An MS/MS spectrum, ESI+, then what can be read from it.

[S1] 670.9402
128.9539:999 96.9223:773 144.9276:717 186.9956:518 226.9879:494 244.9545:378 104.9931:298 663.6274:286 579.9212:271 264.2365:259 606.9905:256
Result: Likely inorganic or metal-containing ion. (p = 0.65) The spectrum may be mixed. RT 23 s.

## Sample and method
Organism or sample type: Homo sapiens
Mass spectrometer: Thermo Scientific Q Exactive Orbitrap
Study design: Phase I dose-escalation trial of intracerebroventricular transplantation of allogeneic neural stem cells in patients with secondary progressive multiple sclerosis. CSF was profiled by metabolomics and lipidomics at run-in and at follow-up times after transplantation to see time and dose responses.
Method: lipidomics positive mode
Treatment: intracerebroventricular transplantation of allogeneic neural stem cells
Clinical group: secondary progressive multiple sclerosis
Material: cerebrospinal fluid
Time: 1 month after transplantation
Title: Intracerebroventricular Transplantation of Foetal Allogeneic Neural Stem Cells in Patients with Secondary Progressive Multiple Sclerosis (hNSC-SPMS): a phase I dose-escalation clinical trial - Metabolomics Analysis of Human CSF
